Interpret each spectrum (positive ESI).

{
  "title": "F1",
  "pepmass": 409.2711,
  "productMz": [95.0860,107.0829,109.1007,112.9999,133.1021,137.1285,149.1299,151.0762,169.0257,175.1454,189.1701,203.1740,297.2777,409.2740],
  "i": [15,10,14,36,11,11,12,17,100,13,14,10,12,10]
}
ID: Small ions: 109.1007 C8H13+, 95.0860 C7H11+. Observed at 555 s.

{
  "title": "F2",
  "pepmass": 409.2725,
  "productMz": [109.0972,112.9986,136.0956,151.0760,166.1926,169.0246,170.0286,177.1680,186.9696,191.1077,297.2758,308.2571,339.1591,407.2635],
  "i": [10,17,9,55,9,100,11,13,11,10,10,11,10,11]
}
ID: Small ions: 169.0246 C6H5N2O4+, 151.0760 C9H11O2+. Observed at 556 s.

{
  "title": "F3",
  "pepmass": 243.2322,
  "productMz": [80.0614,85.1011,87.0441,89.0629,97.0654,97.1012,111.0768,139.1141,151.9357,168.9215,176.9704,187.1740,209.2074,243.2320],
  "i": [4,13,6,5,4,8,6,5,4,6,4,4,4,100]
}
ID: Tentative composition C15H31O2+. Observed at 558 s.

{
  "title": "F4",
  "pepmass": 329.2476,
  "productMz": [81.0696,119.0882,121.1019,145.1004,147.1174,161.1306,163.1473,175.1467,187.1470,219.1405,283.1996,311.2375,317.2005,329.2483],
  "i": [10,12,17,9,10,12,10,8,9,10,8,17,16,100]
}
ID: Ion formula C22H33O2+; adduct and structure open. Observed at 560 s.

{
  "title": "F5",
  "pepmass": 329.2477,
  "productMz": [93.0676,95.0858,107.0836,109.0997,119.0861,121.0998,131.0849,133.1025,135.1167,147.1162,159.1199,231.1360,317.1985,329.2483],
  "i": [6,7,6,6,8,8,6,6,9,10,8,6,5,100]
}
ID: Ion formula C22H33O2+; adduct and structure open. Observed at 561 s.

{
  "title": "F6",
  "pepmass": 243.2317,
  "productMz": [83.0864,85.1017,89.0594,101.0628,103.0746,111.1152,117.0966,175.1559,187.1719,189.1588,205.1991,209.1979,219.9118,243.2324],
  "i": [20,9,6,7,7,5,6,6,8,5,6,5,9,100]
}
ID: A weak lead: FA 15:0, C15H30O2, [M+H]+. Observed at 562 s.

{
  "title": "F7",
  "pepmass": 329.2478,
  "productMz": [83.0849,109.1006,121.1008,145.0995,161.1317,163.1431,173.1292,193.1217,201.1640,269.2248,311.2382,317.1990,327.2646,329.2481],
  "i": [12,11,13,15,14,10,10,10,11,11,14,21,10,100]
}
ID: Ion formula C22H33O2+; adduct and structure open. Observed at 562 s.

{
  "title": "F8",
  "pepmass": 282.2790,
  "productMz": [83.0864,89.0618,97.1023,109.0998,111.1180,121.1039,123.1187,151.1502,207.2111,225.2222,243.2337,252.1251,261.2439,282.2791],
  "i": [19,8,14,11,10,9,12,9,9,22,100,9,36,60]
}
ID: Tentative composition C18H36NO+. Observed at 563 s.

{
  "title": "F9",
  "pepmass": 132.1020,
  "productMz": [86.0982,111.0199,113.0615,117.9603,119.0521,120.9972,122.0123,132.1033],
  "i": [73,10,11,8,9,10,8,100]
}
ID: Ion formula C6H14NO2+; adduct and structure open. Observed at 564 s.

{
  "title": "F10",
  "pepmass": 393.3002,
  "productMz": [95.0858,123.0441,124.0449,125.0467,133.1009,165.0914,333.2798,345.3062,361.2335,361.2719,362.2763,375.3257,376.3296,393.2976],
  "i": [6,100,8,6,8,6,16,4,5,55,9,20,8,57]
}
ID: Neutral losses: C2H4O2 to 333.2798. Small ions: 165.0914 C10H13O2+, 133.1009 C10H13+, 123.0441 C7H7O2+, 95.0858 C7H11+. Observed at 564 s.

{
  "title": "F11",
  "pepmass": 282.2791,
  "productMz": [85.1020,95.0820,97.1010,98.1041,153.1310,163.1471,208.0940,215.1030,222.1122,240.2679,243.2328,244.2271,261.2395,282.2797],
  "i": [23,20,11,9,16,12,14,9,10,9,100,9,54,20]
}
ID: Tentative composition C18H36NO+. Some main peaks are unassigned, so the spectrum may be mixed. Observed at 565 s.

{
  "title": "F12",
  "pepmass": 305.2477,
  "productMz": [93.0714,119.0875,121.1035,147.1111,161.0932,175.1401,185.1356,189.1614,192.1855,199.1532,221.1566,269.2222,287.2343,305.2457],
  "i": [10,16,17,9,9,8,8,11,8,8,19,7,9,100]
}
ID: Not annotated. Observed at 565 s.

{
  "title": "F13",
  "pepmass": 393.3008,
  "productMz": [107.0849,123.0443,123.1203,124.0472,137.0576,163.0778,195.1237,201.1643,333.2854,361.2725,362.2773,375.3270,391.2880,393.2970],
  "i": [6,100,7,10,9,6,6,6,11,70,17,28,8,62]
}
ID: Small ions: 123.0443 C7H7O2+, 107.0849 C8H11+. Observed at 566 s.

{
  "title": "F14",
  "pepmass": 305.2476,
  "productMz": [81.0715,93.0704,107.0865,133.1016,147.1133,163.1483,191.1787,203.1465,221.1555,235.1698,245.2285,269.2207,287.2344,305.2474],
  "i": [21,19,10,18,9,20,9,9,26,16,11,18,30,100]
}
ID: Ion formula C20H33O2+; adduct and structure open. Observed at 567 s.

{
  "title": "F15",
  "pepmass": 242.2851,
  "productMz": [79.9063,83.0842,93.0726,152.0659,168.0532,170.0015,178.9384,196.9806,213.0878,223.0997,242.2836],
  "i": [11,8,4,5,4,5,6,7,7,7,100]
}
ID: Tentative composition C16H36N+. This scan alone may not settle the call. Observed at 567 s.

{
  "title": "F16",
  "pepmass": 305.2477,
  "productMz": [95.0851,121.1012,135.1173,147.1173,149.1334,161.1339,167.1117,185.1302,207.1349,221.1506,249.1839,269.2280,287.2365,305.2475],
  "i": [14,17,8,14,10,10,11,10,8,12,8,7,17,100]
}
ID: Ion formula C20H33O2+; adduct and structure open. Observed at 568 s.

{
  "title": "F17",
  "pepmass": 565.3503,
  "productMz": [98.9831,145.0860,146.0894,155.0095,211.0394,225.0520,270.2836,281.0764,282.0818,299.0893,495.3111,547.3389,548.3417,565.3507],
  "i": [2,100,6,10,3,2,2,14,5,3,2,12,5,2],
  "ion": ["","C7H13O3+","","C3H8O5P+","","","","","","","","C28H52O8P+ loss of H2O","","C28H54O9P+ precursor"]
}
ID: Likely formula C28H53O9P ([M+H]+, ion C28H54O9P+). Likely class: Glycerophospholipids. (p = 0.98). Observed at 568 s.

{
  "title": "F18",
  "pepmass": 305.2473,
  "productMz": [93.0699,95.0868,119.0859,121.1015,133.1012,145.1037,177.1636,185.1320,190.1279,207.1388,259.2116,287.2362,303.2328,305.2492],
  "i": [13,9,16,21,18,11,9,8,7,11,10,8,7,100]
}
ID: Ion formula C20H33O2+; adduct and structure open. Observed at 568 s.

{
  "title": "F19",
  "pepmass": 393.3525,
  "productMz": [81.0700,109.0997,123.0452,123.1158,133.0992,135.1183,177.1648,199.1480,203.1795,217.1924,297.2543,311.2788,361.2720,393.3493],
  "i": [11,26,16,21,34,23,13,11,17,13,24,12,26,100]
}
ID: Small ions: 81.0700 C6H9+. Observed at 569 s.

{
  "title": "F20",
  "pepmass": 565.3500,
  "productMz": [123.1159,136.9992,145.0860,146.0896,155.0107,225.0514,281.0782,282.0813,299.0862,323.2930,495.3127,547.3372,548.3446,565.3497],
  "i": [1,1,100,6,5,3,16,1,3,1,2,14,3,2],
  "ion": ["","","C7H13O3+","","C3H8O5P+","","C10H18O7P+","","","","","","","C28H54O9P+ precursor"]
}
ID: Likely formula C28H53O9P ([M+H]+, ion C28H54O9P+). Likely class: Glycerophospholipids. (p = 0.98). Observed at 569 s.

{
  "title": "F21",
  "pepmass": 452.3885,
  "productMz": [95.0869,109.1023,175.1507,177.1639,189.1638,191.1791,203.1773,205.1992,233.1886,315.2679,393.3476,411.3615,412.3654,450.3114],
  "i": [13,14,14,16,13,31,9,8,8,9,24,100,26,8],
  "ion": ["","","","C13H21+","C14H21+","C14H23+","","","","C22H35O+ loss of C9H15N","","C29H47O+ loss of C2H3N","",""]
}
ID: Tentative composition C31H50NO+. This ion alone may not settle the call. (p = 0.88). Observed at 570 s.

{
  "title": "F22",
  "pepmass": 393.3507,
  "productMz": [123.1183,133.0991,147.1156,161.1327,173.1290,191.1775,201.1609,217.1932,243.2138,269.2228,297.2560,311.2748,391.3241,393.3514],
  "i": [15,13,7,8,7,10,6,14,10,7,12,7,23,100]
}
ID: Tentative composition C29H45+. Observed at 571 s.

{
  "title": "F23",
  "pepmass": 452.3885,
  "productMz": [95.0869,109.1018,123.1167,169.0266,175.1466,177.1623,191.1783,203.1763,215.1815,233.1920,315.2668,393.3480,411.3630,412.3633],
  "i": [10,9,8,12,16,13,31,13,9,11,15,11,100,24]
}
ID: Tentative composition C31H50NO+. This ion alone may not settle the call. Observed at 571 s.

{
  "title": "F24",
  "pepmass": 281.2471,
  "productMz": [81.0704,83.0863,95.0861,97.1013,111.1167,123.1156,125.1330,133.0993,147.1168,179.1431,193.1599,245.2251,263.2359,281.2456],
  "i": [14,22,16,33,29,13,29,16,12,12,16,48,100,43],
  "ion": ["C6H9+","C6H11+ loss of C12H22O2","C7H11+ loss of C11H22O2","C7H13+ loss of C11H20O2","C8H15+ loss of C10H18O2","","C9H17+ loss of C9H16O2","","C11H15+ loss of C7H18O2","C12H19O+ loss of C6H14O","","","C18H31O+ loss of H2O","C18H33O2+ precursor"]
}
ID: Likely formula C18H32O2 ([M+H]+, ion C18H33O2+). (p = 0.83). Observed at 572 s.

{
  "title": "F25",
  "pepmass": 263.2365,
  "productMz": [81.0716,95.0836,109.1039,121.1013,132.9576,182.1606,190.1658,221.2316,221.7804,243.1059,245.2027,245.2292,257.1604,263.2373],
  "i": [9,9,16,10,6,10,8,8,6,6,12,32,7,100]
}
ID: Ion formula C18H31O+; adduct and structure open. Observed at 572 s.

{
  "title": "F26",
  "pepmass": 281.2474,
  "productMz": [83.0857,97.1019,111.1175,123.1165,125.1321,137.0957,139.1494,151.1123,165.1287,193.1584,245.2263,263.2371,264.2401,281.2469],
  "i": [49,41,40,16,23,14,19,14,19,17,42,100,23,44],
  "ion": ["C6H11+ loss of C12H22O2","C7H13+ loss of C11H20O2","C8H15+ loss of C10H18O2","C9H15+ loss of C9H18O2","C9H17+ loss of C9H16O2","C9H13O+ loss of C9H20O","","C10H15O+ loss of C8H18O","","C13H21O+ loss of C5H12O","C18H29+ loss of 2 H2O","C18H31O+ loss of H2O","","C18H33O2+ precursor"]
}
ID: Likely formula C18H32O2 ([M+H]+, ion C18H33O2+). (p = 0.83). Observed at 573 s.

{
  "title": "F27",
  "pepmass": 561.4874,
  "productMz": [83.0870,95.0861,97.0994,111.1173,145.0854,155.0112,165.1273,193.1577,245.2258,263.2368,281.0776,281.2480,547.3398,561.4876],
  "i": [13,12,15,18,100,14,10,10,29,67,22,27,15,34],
  "ion": ["","C7H11+","","C8H15+","C7H13O3+","","C11H17O+","","C18H29+","C18H31O+","","C18H33O2+","","C36H65O4+ precursor"]
}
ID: Tentative composition C36H65O4+. This scan alone may not settle the call. (p = 0.79). Observed at 573 s.

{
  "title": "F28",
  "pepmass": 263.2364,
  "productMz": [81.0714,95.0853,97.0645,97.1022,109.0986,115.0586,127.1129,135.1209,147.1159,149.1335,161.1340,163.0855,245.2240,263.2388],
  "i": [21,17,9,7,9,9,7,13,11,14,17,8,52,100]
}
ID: Small ions: 95.0853 C7H11+. Observed at 574 s.

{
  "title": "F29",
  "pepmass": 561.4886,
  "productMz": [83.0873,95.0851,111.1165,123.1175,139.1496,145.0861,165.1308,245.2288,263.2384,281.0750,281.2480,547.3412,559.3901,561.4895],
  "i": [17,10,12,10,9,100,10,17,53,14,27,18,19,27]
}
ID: Tentative composition C36H65O4+. This scan alone may not settle the call. Observed at 574 s.

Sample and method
Sample origin: Mus musculus
Instrument: maXis
Preparation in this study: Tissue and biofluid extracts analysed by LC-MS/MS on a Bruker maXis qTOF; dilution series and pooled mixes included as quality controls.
Treatment: poly I:C, no Streptococcus
Material: cecum
Title: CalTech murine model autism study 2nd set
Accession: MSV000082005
